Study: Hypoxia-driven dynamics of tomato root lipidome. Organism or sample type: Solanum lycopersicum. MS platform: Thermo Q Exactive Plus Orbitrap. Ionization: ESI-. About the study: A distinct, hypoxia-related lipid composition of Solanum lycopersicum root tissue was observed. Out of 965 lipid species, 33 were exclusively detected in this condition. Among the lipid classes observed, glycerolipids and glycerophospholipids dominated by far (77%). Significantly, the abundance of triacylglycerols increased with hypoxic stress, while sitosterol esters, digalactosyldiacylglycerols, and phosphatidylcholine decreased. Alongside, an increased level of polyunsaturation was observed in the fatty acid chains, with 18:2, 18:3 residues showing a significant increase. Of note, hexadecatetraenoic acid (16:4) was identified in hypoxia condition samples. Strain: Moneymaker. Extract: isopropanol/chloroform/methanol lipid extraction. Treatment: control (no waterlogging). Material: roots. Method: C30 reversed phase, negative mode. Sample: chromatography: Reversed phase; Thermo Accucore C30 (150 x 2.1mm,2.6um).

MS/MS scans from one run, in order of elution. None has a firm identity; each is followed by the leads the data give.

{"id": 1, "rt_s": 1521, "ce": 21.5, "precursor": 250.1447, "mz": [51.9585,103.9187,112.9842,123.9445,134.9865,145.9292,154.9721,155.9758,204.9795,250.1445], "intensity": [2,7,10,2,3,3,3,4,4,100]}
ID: Likely inorganic or metal-containing ion. The spectrum may be mixed.

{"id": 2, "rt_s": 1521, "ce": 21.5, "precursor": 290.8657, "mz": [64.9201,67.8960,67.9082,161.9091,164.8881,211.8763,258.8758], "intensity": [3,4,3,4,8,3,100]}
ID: Likely inorganic or metal-containing ion.

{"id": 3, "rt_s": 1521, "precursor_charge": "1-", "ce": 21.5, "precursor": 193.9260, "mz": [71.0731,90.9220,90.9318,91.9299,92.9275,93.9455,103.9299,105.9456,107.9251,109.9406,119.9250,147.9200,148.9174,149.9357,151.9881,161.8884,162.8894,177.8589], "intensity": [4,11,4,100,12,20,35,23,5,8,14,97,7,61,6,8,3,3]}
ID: Likely inorganic or metal-containing ion.

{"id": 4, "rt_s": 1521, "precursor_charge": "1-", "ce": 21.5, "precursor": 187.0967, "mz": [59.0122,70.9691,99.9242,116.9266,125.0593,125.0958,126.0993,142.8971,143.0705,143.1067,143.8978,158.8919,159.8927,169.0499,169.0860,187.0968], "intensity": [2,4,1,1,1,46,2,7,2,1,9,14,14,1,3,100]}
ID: Likely inorganic or metal-containing ion. A better scan would help confirm this.

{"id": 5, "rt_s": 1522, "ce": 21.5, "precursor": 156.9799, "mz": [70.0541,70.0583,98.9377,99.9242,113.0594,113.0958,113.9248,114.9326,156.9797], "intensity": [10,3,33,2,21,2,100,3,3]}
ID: Likely inorganic or metal-containing ion.

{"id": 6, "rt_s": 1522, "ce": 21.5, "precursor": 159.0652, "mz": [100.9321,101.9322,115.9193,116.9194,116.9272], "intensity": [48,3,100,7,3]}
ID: Likely inorganic or metal-containing ion. The spectrum may be mixed.

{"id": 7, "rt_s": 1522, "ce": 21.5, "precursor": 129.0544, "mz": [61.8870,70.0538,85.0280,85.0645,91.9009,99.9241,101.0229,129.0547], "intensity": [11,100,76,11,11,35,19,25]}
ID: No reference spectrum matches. No confident formula. The spectrum may be mixed.

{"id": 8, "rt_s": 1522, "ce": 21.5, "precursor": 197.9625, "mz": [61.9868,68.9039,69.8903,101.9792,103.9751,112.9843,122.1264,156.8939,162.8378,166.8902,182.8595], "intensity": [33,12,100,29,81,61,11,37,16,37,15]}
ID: Likely inorganic or metal-containing ion. A better scan would help confirm this.

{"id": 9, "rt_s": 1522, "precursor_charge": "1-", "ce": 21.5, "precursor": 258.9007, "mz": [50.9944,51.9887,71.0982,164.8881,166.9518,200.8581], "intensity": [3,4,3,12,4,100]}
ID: Likely inorganic or metal-containing ion.

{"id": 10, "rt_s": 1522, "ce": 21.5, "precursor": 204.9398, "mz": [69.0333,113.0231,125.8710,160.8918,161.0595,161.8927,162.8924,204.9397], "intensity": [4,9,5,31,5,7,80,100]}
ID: Likely inorganic or metal-containing ion.

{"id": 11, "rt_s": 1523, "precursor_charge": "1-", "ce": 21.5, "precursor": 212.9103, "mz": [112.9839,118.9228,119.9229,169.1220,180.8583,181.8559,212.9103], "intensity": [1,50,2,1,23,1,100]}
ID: Likely inorganic or metal-containing ion.

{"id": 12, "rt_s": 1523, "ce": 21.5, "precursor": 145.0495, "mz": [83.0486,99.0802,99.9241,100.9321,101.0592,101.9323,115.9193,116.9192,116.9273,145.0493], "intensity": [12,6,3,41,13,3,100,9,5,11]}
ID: Likely inorganic or metal-containing ion. The spectrum may be mixed.

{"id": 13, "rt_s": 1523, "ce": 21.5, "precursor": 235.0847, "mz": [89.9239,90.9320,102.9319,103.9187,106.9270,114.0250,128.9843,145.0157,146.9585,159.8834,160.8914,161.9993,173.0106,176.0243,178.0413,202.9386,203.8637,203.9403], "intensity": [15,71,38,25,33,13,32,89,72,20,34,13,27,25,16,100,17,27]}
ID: Likely inorganic or metal-containing ion. A better scan would help confirm this.

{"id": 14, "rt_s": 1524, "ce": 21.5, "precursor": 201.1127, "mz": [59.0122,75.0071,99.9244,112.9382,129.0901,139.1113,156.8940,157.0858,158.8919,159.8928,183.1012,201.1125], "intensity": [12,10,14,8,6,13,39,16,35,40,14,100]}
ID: Likely formula C10H18O4 ([M-H]-, ion C10H17O4-). The spectrum may be mixed.

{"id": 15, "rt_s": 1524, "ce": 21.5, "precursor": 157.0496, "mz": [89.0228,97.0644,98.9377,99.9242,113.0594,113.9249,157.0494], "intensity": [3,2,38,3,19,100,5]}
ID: Likely inorganic or metal-containing ion. The spectrum may be mixed.

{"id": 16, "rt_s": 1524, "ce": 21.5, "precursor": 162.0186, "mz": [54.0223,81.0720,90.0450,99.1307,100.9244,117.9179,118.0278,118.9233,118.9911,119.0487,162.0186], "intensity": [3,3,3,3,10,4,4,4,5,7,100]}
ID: Likely inorganic or metal-containing ion. A better scan would help confirm this. The spectrum may be mixed.

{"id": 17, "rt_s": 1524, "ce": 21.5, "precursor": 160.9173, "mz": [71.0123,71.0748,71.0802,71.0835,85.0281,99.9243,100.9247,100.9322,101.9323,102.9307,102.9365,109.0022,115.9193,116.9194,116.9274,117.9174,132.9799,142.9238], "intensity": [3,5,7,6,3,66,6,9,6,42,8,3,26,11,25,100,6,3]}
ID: Likely inorganic or metal-containing ion. The spectrum may be mixed.

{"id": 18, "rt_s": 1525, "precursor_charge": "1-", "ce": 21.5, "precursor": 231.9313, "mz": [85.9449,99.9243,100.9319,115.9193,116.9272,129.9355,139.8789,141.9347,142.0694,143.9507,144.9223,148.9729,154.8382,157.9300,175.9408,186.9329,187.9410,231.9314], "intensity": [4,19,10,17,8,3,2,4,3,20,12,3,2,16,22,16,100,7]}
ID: Likely inorganic or metal-containing ion.

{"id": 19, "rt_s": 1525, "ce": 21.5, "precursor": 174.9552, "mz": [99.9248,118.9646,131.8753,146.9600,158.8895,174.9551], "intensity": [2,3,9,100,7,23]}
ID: Likely inorganic or metal-containing ion.

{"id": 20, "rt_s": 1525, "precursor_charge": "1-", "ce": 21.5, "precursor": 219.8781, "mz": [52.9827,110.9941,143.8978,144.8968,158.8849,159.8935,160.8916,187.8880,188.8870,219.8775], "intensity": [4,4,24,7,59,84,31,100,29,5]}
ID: Likely inorganic or metal-containing ion.

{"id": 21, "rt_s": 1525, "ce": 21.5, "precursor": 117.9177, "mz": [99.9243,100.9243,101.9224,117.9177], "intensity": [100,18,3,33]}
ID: Likely inorganic or metal-containing ion. A better scan would help confirm this. The spectrum may be mixed.

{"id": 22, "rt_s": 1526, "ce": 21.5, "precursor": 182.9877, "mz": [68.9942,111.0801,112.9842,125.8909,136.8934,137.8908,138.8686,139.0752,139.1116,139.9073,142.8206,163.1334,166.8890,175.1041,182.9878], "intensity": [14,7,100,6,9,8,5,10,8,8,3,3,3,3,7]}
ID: Likely inorganic or metal-containing ion.

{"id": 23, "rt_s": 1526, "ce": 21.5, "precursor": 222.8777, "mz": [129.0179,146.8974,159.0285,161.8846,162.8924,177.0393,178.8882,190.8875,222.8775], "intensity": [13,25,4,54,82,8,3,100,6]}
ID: Likely inorganic or metal-containing ion.

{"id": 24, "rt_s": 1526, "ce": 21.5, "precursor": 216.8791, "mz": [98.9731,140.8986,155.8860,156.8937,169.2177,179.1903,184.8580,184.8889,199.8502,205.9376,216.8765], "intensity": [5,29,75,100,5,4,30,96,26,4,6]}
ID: Likely inorganic or metal-containing ion.

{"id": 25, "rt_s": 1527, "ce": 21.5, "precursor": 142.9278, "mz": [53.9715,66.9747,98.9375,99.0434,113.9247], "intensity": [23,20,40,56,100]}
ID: Likely inorganic or metal-containing ion. The spectrum may be mixed.
